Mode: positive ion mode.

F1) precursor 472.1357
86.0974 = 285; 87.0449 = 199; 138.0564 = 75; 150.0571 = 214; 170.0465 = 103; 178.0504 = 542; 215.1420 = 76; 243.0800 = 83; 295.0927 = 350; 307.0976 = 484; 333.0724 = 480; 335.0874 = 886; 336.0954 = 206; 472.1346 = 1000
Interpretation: By mass alone: 87.0449 C4H7O2+, 86.0974 C5H12N+. No confident formula. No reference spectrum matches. Retention time: 2.5 min.

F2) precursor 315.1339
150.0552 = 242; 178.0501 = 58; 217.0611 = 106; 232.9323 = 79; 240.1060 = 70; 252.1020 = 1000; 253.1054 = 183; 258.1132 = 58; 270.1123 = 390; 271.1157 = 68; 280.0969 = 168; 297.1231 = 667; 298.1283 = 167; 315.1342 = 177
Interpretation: Likely formula C17H18N2O4 ([M+H]+, ion C17H19N2O4+). Retention time: 2.6 min.
Assigned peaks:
- 150.0552 C8H8NO2+
- 178.0501 C9H8NO3+
- 217.0611 C11H9N2O3+
- 252.1020 C16H14NO2+
- 258.1132 C15H16NO3+
- 270.1123 C16H16NO3+
- 280.0969 C17H14NO3+
- 297.1231 C17H17N2O3+
- 315.1342 precursor

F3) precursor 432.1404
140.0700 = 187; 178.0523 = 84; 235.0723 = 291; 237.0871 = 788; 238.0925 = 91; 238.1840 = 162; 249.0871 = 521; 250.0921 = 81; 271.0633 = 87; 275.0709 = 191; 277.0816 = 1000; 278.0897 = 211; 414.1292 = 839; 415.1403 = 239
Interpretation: Mass differences fit H2O to 414.1292. Ranked ion formulas (unconfirmed): C20H22N3O8+, score 0.76. If right, neutral C20H21N3O8, [M+H]+. Under C20H22N3O8+: fragment formulas: 414.1292 C20H20N3O7+, 277.0816 C13H13N2O5+, 275.0709 C18H11O3+, 249.0871 C12H13N2O4+, 237.0871 C11H13N2O4+, 235.0723 C11H11N2O4+, 140.0700 C7H10NO2+. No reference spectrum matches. Retention time: 2.8 min.

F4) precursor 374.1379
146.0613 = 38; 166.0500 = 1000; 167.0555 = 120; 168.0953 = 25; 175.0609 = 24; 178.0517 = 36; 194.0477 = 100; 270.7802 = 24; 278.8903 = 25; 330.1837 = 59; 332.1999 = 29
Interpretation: No confident formula. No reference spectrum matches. Retention time: 3.0 min.

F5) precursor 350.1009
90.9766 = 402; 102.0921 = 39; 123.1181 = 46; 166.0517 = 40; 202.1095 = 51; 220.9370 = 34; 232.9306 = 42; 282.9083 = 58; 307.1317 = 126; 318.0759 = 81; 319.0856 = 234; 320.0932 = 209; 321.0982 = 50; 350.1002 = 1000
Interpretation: Mass differences fit CH4O to 318.0759. By mass alone: 102.0921 C5H12NO+. No confident formula. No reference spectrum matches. Retention time: 3.2 min.

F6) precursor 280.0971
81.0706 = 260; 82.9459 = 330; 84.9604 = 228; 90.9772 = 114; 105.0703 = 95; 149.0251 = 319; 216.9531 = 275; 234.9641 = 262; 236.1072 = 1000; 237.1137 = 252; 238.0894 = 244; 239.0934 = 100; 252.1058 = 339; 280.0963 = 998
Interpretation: Mass differences fit CO2 to 236.1072. By mass alone: 105.0703 C8H9+, 81.0706 C6H9+. No confident formula. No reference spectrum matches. Retention time: 3.3 min.

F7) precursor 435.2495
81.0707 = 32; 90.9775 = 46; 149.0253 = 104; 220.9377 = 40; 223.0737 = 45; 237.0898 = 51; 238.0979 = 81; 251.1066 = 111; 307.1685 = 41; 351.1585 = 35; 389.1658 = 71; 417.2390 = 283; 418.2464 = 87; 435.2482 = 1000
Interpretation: Mass differences fit H2O to 417.2390. By mass alone: 81.0707 C6H9+. No confident formula. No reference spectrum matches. Retention time: 3.5 min.

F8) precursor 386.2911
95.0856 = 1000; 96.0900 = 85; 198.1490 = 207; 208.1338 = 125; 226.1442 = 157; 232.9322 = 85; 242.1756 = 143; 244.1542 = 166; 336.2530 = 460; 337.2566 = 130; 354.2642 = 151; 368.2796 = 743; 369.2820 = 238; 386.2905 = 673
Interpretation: Likely formula C21H39NO5 ([M+H]+, ion C21H40NO5+). Retention time: 3.7 min.
Assigned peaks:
- 95.0856 C7H11+
- 198.1490 C11H20NO2+
- 208.1338 C12H18NO2+
- 226.1442 C12H20NO3+
- 242.1756 C13H24NO3+
- 244.1542 C12H22NO4+
- 336.2530 C20H34NO3+
- 354.2642 C20H36NO4+
- 368.2796 C21H38NO4+
- 386.2905 precursor

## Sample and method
Organism: Zea mays
Acquired on: Q-Exactive
Study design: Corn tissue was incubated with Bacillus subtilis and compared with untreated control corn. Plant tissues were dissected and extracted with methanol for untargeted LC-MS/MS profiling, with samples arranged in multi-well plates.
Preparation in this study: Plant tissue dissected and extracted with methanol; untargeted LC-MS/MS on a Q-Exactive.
Treatment: untreated control
Material: corn plant tissue
Extract: methanol
Study: Corn-Bacillus Interaction V
Keywords: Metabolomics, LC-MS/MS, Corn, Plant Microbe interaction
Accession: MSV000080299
